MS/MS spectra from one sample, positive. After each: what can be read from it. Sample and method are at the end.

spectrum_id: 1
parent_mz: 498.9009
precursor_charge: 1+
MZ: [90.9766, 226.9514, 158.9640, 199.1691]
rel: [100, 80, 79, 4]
Likely salt cluster ion: C7H3O10F6Na6+. Observed at 8.8 min.

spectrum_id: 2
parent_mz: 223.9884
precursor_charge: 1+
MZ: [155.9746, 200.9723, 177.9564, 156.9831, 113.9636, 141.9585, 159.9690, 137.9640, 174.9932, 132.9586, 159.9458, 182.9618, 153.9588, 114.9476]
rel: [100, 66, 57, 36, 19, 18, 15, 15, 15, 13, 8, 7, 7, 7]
Reads as inorganic or metal-containing ion. Observed at 8.8 min.

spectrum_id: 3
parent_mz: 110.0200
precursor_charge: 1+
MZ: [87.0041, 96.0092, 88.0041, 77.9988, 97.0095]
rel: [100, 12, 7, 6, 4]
Likely magnesium adduct ion: MgC2H4N3O+. This scan alone may not settle the call. Observed at 8.8 min.

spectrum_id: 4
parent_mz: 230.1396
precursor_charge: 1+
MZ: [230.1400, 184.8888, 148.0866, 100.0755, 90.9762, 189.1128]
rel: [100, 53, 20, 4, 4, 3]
The ion is C12H16N5+. This scan alone may not settle the call. Observed at 8.7 min.

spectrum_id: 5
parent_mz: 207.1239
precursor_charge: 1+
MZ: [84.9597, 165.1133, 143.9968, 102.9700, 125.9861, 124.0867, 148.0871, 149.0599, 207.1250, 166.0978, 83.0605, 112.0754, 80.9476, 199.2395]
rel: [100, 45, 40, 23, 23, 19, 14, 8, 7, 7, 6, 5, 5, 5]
Best ion formula, uncertain: C10H15N4O+. This spectrum alone may not be enough to confirm it. Much of the strong signal is not assigned to this ion. Observed at 8.7 min.

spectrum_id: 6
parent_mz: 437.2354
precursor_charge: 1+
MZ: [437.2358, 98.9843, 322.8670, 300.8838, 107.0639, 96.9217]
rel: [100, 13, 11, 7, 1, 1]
The ion is C18H38NaO10+. This ion alone may not settle the call. Observed at 8.7 min.

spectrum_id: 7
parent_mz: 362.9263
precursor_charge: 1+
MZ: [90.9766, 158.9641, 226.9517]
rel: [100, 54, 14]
Likely salt cluster ion: C5H5O10Na6+. Observed at 8.7 min.

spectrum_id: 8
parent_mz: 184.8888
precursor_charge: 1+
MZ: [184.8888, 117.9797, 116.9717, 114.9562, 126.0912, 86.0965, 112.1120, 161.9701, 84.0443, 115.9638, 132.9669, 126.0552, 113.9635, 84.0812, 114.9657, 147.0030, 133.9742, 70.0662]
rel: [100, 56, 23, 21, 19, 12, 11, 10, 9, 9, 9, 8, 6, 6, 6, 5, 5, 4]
Reads as inorganic or metal-containing ion. This scan alone may not settle the call. Observed at 8.7 min.

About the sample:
Instrument: Q Exactive
Study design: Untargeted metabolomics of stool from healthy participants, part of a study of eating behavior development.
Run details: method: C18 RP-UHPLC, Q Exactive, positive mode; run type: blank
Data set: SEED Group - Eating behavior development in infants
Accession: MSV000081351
